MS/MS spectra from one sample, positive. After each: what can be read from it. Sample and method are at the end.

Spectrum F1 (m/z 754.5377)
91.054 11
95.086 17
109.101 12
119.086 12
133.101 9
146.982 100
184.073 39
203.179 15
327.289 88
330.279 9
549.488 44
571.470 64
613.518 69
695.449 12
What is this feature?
Ion formula C42H77NO8P+; adduct and structure open. Estimated probability 0.97. It comes off at 54.1 min.
Assigned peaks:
- m/z 91.054 C7H7+
- m/z 95.086 C7H11+
- m/z 109.101 C8H13+
- m/z 119.086 C9H11+
- m/z 133.101 C10H13+
- m/z 184.073 C5H15NO4P+
- m/z 203.179 C15H23+
- m/z 327.289 C20H39O3+
- m/z 330.279 C22H36NO+
- m/z 549.488 C35H65O4+
- m/z 571.470 C37H63O4+
- m/z 613.518 C40H69O4+

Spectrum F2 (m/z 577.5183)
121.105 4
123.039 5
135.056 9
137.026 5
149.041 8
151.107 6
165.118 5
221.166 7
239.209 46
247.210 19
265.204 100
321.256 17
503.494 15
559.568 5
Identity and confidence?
Ion formula C37H69O4+; adduct and structure open. A better scan would help confirm this. It comes off at 55.2 min.

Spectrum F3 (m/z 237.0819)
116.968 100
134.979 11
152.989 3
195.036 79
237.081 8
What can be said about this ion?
Probably not a sample metabolite as such: calcium adduct ion, CaC8H21O3S+. Estimated probability 0.93. It comes off at 54.8 min.

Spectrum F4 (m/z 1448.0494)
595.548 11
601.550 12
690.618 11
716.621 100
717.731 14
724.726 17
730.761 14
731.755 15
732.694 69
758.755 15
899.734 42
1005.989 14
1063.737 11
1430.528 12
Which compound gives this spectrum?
Tentative composition C82H149N2O14P2+. Another ion of the same compound would help confirm this. Much of the strong signal is not assigned to this ion. It comes off at 54.1 min.

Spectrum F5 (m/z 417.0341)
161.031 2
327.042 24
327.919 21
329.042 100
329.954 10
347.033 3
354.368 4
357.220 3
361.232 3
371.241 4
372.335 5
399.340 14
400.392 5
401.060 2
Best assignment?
Tentative composition C23H14O4PS+. A better scan would help confirm this. It comes off at 53.9 min.

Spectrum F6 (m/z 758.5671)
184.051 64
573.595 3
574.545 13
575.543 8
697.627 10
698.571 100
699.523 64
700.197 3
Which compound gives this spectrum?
Tentative composition C42H81NO8P+. A better scan would help confirm this. Estimated probability 0.66. It comes off at 54.6 min.
Assigned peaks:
- m/z 699.523 C39H74NO7P+•

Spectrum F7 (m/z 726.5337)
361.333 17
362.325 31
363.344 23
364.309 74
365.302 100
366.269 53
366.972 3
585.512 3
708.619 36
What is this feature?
Ion formula C41H75NO7P+; adduct and structure open. What was isolated is the M+2 isotope of that ion. It comes off at 54.1 min.

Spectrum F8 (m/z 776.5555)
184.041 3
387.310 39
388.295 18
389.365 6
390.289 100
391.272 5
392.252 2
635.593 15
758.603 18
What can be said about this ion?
Ion formula C45H79NO7P+; adduct and structure open. A better scan would help confirm this. Estimated probability 0.98. It comes off at 54.9 min.

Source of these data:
Species: Mus musculus
Instrument: LTQ Orbitrap Velos Pro
Method: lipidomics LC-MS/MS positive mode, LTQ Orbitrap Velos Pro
Time: 1 days
Material: lung
Title: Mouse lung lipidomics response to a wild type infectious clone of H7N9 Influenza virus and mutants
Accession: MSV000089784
